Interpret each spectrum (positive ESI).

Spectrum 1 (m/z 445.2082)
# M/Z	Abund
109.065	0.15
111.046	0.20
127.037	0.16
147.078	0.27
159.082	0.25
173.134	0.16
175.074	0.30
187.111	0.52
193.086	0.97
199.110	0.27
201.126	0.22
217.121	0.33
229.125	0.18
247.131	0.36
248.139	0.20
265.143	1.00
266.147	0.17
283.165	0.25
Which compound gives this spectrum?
Precursor loses C6H12O6 to 265.143. Ion formula C21H33O10+; adduct and structure open. This scan alone may not settle the call. Elutes at 148 s.

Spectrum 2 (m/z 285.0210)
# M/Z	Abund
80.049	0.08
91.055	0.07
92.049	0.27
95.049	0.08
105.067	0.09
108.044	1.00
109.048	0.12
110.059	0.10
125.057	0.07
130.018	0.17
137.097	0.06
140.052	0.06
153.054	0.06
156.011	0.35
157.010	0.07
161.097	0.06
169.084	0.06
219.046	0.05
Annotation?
Peaks explained: 156.011 C6H6NO2S+, 108.044 C6H6NO+, 92.049 C6H6N+. Tentatively Sulfachloropyridazine, Nc1ccc(S(=O)(=O)Nc2ccc(Cl)nn2)cc1 (C10H9ClN4O2S, [M+H]+). (p = 0.64). Elutes at 158 s.
Ranked candidates for C10H9ClN4O2S [M+H]+: Sulfachloropyridazine, Nc1ccc(S(=O)(=O)Nc2ccc(Cl)nn2)cc1 64%; Sulfaclozine, Nc1ccc(S(=O)(=O)Nc2cncc(Cl)n2)cc1 18%; 4-amino-N-(5-chloropyrimidin-2-yl)benzenesulfonamide, Nc1ccc(S(=O)(=O)Nc2ncc(Cl)cn2)cc1 4%; none of these 14%

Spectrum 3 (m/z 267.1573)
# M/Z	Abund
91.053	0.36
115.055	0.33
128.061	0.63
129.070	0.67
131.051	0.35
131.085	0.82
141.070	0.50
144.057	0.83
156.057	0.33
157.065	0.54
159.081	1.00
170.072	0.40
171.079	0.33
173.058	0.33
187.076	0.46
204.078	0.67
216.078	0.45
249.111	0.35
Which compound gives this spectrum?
Ion formula probably C15H23O4+. This scan alone may not settle the call. Elutes at 162 s.

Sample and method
Organism: Homo sapiens
Mass spectrometer: maXis
Sample metadata: time: lab visit; side: Left; method: reverse phase C18, ESI positive, maXis Impact HD; clinical group: transplant recipients, chronic illness; treatment: immunosuppressant therapy after organ transplant; extract: methanol 100%; material: face skin swab
Project: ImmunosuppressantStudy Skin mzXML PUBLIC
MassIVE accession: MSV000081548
